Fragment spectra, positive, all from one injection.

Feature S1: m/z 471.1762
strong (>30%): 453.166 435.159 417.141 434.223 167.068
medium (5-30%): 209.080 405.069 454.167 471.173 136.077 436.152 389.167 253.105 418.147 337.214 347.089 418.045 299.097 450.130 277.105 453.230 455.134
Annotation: Losses from the precursor: H2O to 453.166, 2 H2O to 435.159. Observed at 4.8 min.

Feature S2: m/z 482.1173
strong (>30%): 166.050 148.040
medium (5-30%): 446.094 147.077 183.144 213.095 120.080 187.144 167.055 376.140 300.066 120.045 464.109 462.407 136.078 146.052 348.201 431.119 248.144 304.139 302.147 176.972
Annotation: Losses from the precursor: 2 H2O to 446.094. Formula candidates: C21H22F2N3O6S+, score 0.18. Observed at 4.1 min.

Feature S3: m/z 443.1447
strong (>30%): 425.133 [C22H21N2O7+ (H2O lost)] 407.123 [C22H19N2O6+ (2 H2O lost)] 389.112 [C22H17N2O5+ (3 H2O lost)]
medium (5-30%): 426.132 408.131 345.119 443.141 [precursor] 229.154 215.134 199.176 391.113 [C18H19N2O8+ (C4H4 lost)] 120.082 [C8H10N+] 409.128 201.119 122.071 213.153 390.116 427.140 170.054 317.196 361.118 [C21H17N2O4+ (CH6O4 lost)] 217.131
Annotation: Tentative composition C22H23N2O8+. Estimated probability 0.57. Observed at 3.9 min.

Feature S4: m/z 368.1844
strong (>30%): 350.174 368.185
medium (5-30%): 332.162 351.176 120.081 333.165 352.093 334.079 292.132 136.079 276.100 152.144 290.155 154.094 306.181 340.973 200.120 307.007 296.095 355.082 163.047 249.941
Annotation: Losses from the precursor: H2O to 350.174, 2 H2O to 332.162. Observed at 3.6 min.

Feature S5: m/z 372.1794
strong (>30%): 354.168 [C21H24NO4+ (H2O lost)] 372.180 [precursor]
medium (5-30%): 298.108 [C17H16NO4+ (C4H10O lost)] 210.094 [C14H12NO+] 355.175 336.160 [C21H22NO3+ (2 H2O lost)] 175.061 [C7H11O5+] 270.115 [C16H16NO3+] 218.080 [C12H12NO3+] 279.037 220.134 [C13H18NO2+] 247.949 293.120 [C19H17O3+ (C2H9NO2 lost)] 173.138 174.051 176.113 279.099 332.210 193.070 343.253 224.202 232.098 [C13H14NO3+]
Annotation: Tentative composition C21H26NO5+. Estimated probability 0.59. Observed at 5.0 min.
Chance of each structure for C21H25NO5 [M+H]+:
- O=C1CCC2(O)C3Cc4ccc(O)c5c4C2(CCN3CC2CCCO2)C1O5: 21%
- Corynoxidine, COc1cc2c(cc1OC)C1Cc3ccc(OC)c(OC)c3C[N+]1([O-])CC2: 3%
- something else: 76%

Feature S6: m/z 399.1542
strong (>30%): 363.134 [C21H19N2O4+ (2 H2O lost)] 381.143 [C21H21N2O5+ (H2O lost)] 364.137
medium (5-30%): 382.146 319.141 265.058 335.141 [C20H19N2O3+ (CH2O2 + H2O lost)] 399.152 [precursor] 365.137
weak (<5%): 266.062 337.152 279.039 383.153 381.195 320.150 294.079
Annotation: Likely formula C21H22N2O6 ([M+H]+, ion C21H23N2O6+). Estimated probability 0.77. Observed at 5.2 min.

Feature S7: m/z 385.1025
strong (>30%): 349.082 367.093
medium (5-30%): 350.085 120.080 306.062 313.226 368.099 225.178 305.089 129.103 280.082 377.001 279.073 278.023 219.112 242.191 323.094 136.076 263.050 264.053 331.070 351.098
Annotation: Losses from the precursor: H2O to 367.093, 2 H2O to 349.082. Formula candidates: C17H16F3N2O5+, score 0.42. Observed at 3.7 min.

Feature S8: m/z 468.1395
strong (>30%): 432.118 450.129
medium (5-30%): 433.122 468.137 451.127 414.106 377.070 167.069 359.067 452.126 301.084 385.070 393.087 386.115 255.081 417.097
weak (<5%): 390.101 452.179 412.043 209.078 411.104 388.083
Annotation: Losses from the precursor: H2O to 450.129, 2 H2O to 432.118, 3 H2O to 414.106. Formula candidates: C23H22N3O8+, score 0.41. Observed at 4.5 min.

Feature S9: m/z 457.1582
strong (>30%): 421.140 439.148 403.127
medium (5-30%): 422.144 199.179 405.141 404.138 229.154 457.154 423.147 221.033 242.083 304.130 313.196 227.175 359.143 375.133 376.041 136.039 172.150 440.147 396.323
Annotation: Losses from the precursor: H2O to 439.148, 2 H2O to 421.140, 3 H2O to 403.127. Observed at 4.5 min.

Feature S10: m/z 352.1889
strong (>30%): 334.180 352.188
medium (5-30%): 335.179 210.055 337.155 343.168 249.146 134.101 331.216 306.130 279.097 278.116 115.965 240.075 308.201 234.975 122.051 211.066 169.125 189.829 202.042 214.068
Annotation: Losses from the precursor: H2O to 334.180, CO2 to 308.201. Formula candidates: C14H30N3O5S+, score 0.11. Observed at 5.6 min.

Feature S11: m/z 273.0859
strong (>30%): 255.077 [C14H11N2O3+ (H2O lost)] 229.096 [C13H13N2O2+ (CO2 lost)] 257.089 199.086 [C12H11N2O+ (C2H2O3 lost)] 227.083 [C13H11N2O2+ (CH2O2 lost)] 201.101 [C12H13N2O+ (C2O3 lost)]
medium (5-30%): 182.059 [C12H8NO+ (C2H5NO3 lost)] 213.067 [C12H9N2O2+ (C2H4O2 lost)] 156.064 122.062 [C7H8NO+] 171.090 187.057 120.045 [C7H6NO+] 188.970 213.105 200.055 94.068 228.081 149.067 187.088 [C11H11N2O+ (C3H2O3 lost)] 156.083 [C11H10N+] 135.018
Annotation: Likely formula C14H12N2O4 ([M+H]+, ion C14H13N2O4+). Estimated probability 0.71. Observed at 5.6 min.

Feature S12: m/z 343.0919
strong (>30%): 307.070 [C17H11N2O4+ (2 H2O lost)] 325.080 [C17H13N2O5+ (H2O lost)] 146.061 [C9H8NO+] 172.039 [C10H6NO2+]
medium (5-30%): 326.084 308.074 128.052 279.071 162.056 [C9H8NO2+] 136.037 118.066 [C8H8N+] 134.023 [C7H4NO2+] 164.040 152.037 144.049 251.081 [C15H11N2O2+ (C2H4O4 lost)] 163.055 [C13H7+] 160.071 146.023 145.051 [C6H9O4+] 263.069 218.047
Annotation: Likely formula C17H14N2O6 ([M+H]+, ion C17H15N2O6+). Estimated probability 0.89. Observed at 4.2 min.

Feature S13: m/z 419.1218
strong (>30%): 383.101 [C23H15N2O4+ (2 H2O lost)] 401.112 [C23H17N2O5+ (H2O lost)]
medium (5-30%): 188.070 [C11H10NO2+] 384.105 294.112 [C18H16NO3+] 107.049 [C7H7O+] 355.108 [C22H15N2O3+ (CH2O2 + H2O lost)] 130.064 [C9H8N+] 402.112 384.062 337.185 356.102 402.072 357.123 [C22H17N2O3+ (CH2O3 lost)] 308.136 385.112 295.113 335.205 264.085 [C13H14NO5+] 200.063 355.169 224.038
Annotation: Likely formula C23H18N2O6 ([M+H]+, ion C23H19N2O6+). A better scan would help confirm this. Estimated probability 0.80. Observed at 5.0 min.

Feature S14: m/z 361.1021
strong (>30%): 162.055 [C9H8NO2+] 180.066 [C9H10NO3+]
medium (5-30%): 134.061 [C8H8NO+] 163.059 106.066 [C7H8N+] 181.068
weak (<5%): 135.064 144.045
Annotation: Likely formula C17H16N2O7 ([M+H]+, ion C17H17N2O7+). Estimated probability 0.88. Observed at 4.2 min.

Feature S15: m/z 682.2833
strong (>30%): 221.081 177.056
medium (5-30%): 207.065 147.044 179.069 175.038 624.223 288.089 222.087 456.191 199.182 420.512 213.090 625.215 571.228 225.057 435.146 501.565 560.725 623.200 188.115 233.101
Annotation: Formula candidates: C36H44NO12+, score 0.10. Observed at 5.4 min.

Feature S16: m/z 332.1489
strong (>30%): 314.137 [C18H20NO4+ (H2O lost)] 296.127 [C18H18NO3+ (2 H2O lost)] 332.148 [precursor] 161.096 [C11H13O+] 133.102 [C10H13+]
medium (5-30%): 315.141 297.130 162.104 316.144 136.038 [C7H6NO2+] 179.109 [C11H15O2+] 134.103 148.040 [C8H6NO2+] 135.084
weak (<5%): 284.107 296.201 135.118 [C10H15+] 107.085 [C8H11+] 241.084 [C15H13O3+ (C3H9NO2 lost)] 230.084 258.071 134.024 [C7H4NO2+]
Annotation: Likely formula C18H21NO5 ([M+H]+, ion C18H22NO5+). Estimated probability 0.78. Observed at 3.9 min.

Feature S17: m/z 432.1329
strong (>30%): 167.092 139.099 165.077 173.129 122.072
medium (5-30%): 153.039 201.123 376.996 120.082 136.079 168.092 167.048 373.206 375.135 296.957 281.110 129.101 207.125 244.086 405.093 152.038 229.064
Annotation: Unknown. Observed at 3.9 min.

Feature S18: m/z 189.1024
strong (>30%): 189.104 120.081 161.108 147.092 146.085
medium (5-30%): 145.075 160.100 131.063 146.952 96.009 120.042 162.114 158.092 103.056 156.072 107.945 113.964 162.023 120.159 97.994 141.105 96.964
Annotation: Likely formula C11H12N2O ([M+H]+, ion C11H13N2O+). Observed at 4.8 min.

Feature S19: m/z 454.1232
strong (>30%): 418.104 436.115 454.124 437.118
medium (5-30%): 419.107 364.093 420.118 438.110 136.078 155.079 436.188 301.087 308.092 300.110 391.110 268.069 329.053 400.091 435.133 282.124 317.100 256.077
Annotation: Losses from the precursor: H2O to 436.115, 2 H2O to 418.104. Formula candidates: C22H20N3O8+, score 0.26. Observed at 4.2 min.

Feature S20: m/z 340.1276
strong (>30%): 322.117 [C18H16N3O3+ (H2O lost)] 307.073 160.077 [C10H10NO+] 323.122 325.079
medium (5-30%): 136.075 [C8H10NO+] 340.126 [precursor] 136.040 [C7H6NO2+] 279.073 173.071 [C10H9N2O+] 146.058 141.104 172.040 [C10H6NO2+] 165.070 [C13H9+] 227.050 251.087 108.048 163.053 [C13H7+] 308.071 145.133 292.106 [C17H14N3O2+ (CH4O2 lost)] 162.116
Annotation: Tentative composition C18H18N3O4+. A better scan would help confirm this. Estimated probability 0.84. Observed at 4.3 min.

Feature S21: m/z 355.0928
strong (>30%): 319.070 [C18H11N2O4+ (2 H2O lost)] 337.080 [C18H13N2O5+ (H2O lost)]
medium (5-30%): 320.070 355.092 [precursor] 275.078 291.077 [C17H11N2O3+ (CH2O2 + H2O lost)] 338.092 338.140 205.043 114.053 189.120 274.072 [C14H12NO5+ (C4H3NO lost)] 229.107 193.080 282.073 337.181 317.982 112.132 114.096 188.059 250.193 156.084
Annotation: Likely formula C18H14N2O6 ([M+H]+, ion C18H15N2O6+). A better scan would help confirm this. Estimated probability 0.75. Observed at 3.8 min.
Chance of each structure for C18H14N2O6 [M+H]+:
- pyrazolofluostatin B, CC1(O)c2[nH]nc3c(O)c4c(c(c23)C(O)C1O)C(=O)c1cccc(O)c1-4: 13%
- something else: 87%

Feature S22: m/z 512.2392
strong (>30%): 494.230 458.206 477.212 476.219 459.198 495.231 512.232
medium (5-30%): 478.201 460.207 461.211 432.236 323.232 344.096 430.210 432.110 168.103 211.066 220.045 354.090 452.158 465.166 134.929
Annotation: Losses from the precursor: H2O to 494.230, 2 H2O to 476.219, 3 H2O to 458.206. Observed at 5.5 min.

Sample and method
Source: Homo sapiens
MS platform: maXis
Study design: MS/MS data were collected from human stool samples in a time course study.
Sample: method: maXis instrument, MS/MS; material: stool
Project: Human Stool Study from Human Stool
Accession: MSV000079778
